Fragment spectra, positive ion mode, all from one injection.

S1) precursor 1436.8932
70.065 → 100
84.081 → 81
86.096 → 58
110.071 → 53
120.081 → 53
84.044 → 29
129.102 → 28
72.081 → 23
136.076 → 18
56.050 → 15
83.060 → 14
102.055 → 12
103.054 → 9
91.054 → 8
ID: Small ions: 136.076 C8H10NO+, 129.102 C6H13N2O+, 120.081 C8H10N+, 110.071 C5H8N3+, 103.054 C8H7+, 102.055 C4H8NO2+, 91.054 C7H7+, 86.096 C5H12N+, 84.081 C5H10N+, 84.044 C4H6NO+, 83.060 C4H7N2+, 72.081 C4H10N+, 70.065 C4H8N+, 56.050 C3H6N+. Possible markers: 136.076 (tyrosine immonium), 120.081 (phenylalanine immonium), 110.071 (histidine immonium). Formula: undetermined. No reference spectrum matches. Eluted at 5.6 min.

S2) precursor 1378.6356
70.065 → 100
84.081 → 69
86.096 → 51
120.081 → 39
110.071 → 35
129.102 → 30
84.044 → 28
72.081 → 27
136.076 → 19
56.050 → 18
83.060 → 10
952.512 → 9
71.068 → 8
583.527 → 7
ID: Small ions: 136.076 C8H10NO+, 129.102 C6H13N2O+, 120.081 C8H10N+, 110.071 C5H8N3+, 86.096 C5H12N+, 84.081 C5H10N+, 84.044 C4H6NO+, 83.060 C4H7N2+, 72.081 C4H10N+, 70.065 C4H8N+, 56.050 C3H6N+. Possible markers: 136.076 (tyrosine immonium), 120.081 (phenylalanine immonium), 110.071 (histidine immonium). Formula: undetermined. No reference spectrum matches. Eluted at 5.7 min.

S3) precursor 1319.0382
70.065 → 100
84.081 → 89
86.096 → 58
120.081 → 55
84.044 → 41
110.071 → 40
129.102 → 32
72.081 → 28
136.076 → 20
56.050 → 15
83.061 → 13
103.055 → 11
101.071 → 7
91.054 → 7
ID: Small ions: 136.076 C8H10NO+, 129.102 C6H13N2O+, 120.081 C8H10N+, 110.071 C5H8N3+, 103.055 C8H7+, 101.071 C4H9N2O+, 91.054 C7H7+, 86.096 C5H12N+, 84.081 C5H10N+, 84.044 C4H6NO+, 83.061 C4H7N2+, 72.081 C4H10N+, 70.065 C4H8N+, 56.050 C3H6N+. Possible markers: 136.076 (tyrosine immonium), 120.081 (phenylalanine immonium), 110.071 (histidine immonium). Formula: undetermined. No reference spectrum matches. Eluted at 5.7 min.

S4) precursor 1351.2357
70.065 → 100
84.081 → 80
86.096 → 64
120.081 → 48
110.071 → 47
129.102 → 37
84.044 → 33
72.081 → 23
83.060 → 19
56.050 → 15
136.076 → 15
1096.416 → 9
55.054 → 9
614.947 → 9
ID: Small ions: 136.076 C8H10NO+, 129.102 C6H13N2O+, 120.081 C8H10N+, 110.071 C5H8N3+, 86.096 C5H12N+, 84.081 C5H10N+, 84.044 C4H6NO+, 83.060 C4H7N2+, 72.081 C4H10N+, 70.065 C4H8N+, 56.050 C3H6N+, 55.054 C4H7+. Possible markers: 120.081 (phenylalanine immonium), 110.071 (histidine immonium), 86.096 (leucine or isoleucine immonium). Formula: undetermined. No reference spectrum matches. Eluted at 5.7 min.

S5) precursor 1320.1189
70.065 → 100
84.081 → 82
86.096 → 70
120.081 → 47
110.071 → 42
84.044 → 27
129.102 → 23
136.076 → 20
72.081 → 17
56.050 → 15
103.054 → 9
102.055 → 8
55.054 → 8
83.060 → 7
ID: Small ions: 136.076 C8H10NO+, 129.102 C6H13N2O+, 120.081 C8H10N+, 110.071 C5H8N3+, 103.054 C8H7+, 102.055 C4H8NO2+, 86.096 C5H12N+, 84.081 C5H10N+, 84.044 C4H6NO+, 83.060 C4H7N2+, 72.081 C4H10N+, 70.065 C4H8N+, 56.050 C3H6N+, 55.054 C4H7+. Possible markers: 136.076 (tyrosine immonium), 120.081 (phenylalanine immonium), 110.071 (histidine immonium). Formula: undetermined. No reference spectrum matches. Eluted at 5.7 min.

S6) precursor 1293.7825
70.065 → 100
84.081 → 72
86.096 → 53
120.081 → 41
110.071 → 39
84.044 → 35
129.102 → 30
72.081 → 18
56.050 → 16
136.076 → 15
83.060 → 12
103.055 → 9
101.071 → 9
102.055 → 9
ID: Small ions: 136.076 C8H10NO+, 129.102 C6H13N2O+, 120.081 C8H10N+, 110.071 C5H8N3+, 103.055 C8H7+, 102.055 C4H8NO2+, 101.071 C4H9N2O+, 86.096 C5H12N+, 84.081 C5H10N+, 84.044 C4H6NO+, 83.060 C4H7N2+, 72.081 C4H10N+, 70.065 C4H8N+, 56.050 C3H6N+. Possible markers: 136.076 (tyrosine immonium), 120.081 (phenylalanine immonium), 110.071 (histidine immonium). Formula: undetermined. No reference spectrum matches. Eluted at 5.8 min.

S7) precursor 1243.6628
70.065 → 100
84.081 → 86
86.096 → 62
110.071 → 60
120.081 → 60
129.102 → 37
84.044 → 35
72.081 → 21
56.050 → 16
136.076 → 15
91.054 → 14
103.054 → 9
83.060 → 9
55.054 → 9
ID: Ion C66H92N8NaO14+, likely [2M+Na]+ of C33H46N4O7; structure open. Another ion of the same compound would help confirm this. Eluted at 5.8 min.
Assigned peaks: m/z 55.054 C4H7+; m/z 56.050 C3H6N+; m/z 70.065 C4H8N+; m/z 72.081 C4H10N+; m/z 83.060 C4H7N2+; m/z 84.044 C4H6NO+; m/z 84.081 C5H10N+; m/z 86.096 C5H12N+; m/z 91.054 C7H7+; m/z 103.054 C8H7+; m/z 110.071 C5H8N3+; m/z 120.081 C8H10N+; m/z 129.102 C6H13N2O+; m/z 136.076 C8H10NO+

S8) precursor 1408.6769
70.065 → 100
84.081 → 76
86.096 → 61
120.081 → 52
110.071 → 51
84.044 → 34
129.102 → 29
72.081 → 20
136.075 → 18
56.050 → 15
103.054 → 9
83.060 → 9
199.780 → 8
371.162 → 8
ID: Small ions: 136.075 C8H10NO+, 129.102 C6H13N2O+, 120.081 C8H10N+, 110.071 C5H8N3+, 103.054 C8H7+, 86.096 C5H12N+, 84.081 C5H10N+, 84.044 C4H6NO+, 83.060 C4H7N2+, 72.081 C4H10N+, 70.065 C4H8N+, 56.050 C3H6N+. Possible markers: 136.075 (tyrosine immonium), 120.081 (phenylalanine immonium), 110.071 (histidine immonium). Formula: undetermined. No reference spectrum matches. Eluted at 5.9 min.

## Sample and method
Sample origin: Mus musculus
MS platform: Q Exactive
Extract: 70% methanol
Material: blood serum
Genotype: Baat knockout
Data set: BAAT knockout mouse metabolome
Keywords: Mouse, bile acid, BAAT
